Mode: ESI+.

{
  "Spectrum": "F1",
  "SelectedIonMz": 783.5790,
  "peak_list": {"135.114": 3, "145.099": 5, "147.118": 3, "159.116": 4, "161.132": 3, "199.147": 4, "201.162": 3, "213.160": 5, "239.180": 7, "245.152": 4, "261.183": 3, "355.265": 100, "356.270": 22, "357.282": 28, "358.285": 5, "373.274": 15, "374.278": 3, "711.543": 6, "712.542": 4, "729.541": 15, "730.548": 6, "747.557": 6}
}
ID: Tentative composition C48H79O8+. It comes off at 406 s.

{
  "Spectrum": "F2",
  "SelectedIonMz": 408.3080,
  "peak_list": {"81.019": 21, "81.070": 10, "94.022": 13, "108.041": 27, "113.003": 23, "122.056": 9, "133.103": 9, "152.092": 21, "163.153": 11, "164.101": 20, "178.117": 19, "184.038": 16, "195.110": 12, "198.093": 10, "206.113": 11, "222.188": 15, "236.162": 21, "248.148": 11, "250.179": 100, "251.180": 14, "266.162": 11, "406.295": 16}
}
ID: Small ions: 163.153 C6H19N4O+, 81.070 C6H9+. No formula scored well. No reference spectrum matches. It comes off at 411 s.

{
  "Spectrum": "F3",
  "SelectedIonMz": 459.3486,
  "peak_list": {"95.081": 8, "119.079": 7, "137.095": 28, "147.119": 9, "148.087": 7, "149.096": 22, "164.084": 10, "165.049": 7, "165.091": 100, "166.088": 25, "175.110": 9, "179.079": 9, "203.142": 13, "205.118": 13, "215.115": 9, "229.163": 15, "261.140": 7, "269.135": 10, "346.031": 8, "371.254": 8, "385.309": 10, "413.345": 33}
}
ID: Tentative composition C29H47O4+. Confidence 0.52. It comes off at 427 s.
Fragment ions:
- 137.095: C9H13O+
- 149.096: C10H13O+
- 165.091: C10H13O2+
- 175.110: C12H15O+
- 203.142: C14H19O+
- 371.254: C24H35O3+ (C5H12O lost)
- 385.309: C26H41O2+ (C3H6O2 lost)

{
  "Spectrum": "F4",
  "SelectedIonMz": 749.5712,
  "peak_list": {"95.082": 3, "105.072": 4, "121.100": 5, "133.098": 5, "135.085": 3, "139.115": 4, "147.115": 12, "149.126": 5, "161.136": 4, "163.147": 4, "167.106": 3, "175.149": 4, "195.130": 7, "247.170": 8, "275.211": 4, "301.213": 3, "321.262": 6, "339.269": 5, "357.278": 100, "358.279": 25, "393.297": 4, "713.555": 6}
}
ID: Tentative composition C48H77O6+. Confidence 0.80. It comes off at 431 s.
Fragment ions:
- 121.100: C9H13+
- 147.115: C11H15+
- 247.170: C16H23O2+
- 321.262: C17H37O5+
- 339.269: C24H35O+
- 357.278: C24H37O2+

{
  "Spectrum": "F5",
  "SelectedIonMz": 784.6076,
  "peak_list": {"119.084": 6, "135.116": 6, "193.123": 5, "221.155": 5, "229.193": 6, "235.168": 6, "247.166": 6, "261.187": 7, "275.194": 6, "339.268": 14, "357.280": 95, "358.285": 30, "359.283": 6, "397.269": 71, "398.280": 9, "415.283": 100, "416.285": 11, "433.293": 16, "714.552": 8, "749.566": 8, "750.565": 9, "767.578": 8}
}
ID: [M+NH4]+ of C48H78O7; a weak lead is CC(CCC(=O)OC1CCC2(C)C(CCC3C2CC(O)C2(C)C(C(C)CCC(=O)O)CCC32)C1)C1CCC2C3CCC4CC(O)CCC4(C)C3CC(O)C12C or something close to it. Confidence 0.50. It comes off at 455 s.
Chance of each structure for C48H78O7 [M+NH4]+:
- CC(CCC(=O)OC1CCC2(C)C(C1)CC(O)C1C2CCC2(C)C(C(C)CCC(=O)O)CCC12)C1CCC2C3C(O)CC4CC(O)CCC4(C)C3CCC12C, p=0.07
- CC(CCC(=O)OC1CCC2(C)C(CCC3C2CC(O)C2(C)C(C(C)CCC(=O)O)CCC32)C1)C1CCC2C3CCC4CC(O)CCC4(C)C3CC(O)C12C, p=0.05
- CC(CCC(=O)OC1CC2CC(O)CCC2(C)C2CCC3(C)C(C(C)CCC(=O)O)CCC3C12)C1CCC2C3C(O)CC4CC(O)CCC4(C)C3CCC12C, p=0.04
- CC(CCC(=O)OC(=O)CCC(C)C1CCC2C3C(O)CC4CC(O)CCC4(C)C3CCC12C)C1CCC2C3C(O)CC4CC(O)CCC4(C)C3CCC12C, p=0.04
- none of these, p=0.80
Fragment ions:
- 119.084: C9H11+
- 135.116: C10H15+
- 193.123: C12H17O2+
- 229.193: C17H25+
- 235.168: C15H23O2+
- 339.268: C24H35O+
- 397.269: C26H37O3+
- 415.283: C26H39O4+
- 433.293: C26H41O5+
- 749.566: C48H77O6+ (H2O + NH3 lost)
- 750.565: C47H76NO6+ (CH6O lost)
- 767.578: C48H79O7+ (NH3 lost)

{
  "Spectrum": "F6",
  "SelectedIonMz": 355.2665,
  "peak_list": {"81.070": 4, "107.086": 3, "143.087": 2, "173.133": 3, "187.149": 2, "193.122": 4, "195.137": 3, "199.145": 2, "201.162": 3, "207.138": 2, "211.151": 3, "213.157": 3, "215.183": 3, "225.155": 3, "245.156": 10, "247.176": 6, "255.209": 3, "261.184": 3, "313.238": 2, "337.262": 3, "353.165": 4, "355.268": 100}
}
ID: Small ions: 81.070 C6H9+. No formula scored well. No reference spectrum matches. It comes off at 547 s.

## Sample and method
Organism or sample type: Homo sapiens
Mass spectrometer: maXis
Run details: material: feces; clinical group: healthy; method: reverse phase C18, ESI positive, maXis II; extract: methanol-water (1:1)
Project: twin study
MassIVE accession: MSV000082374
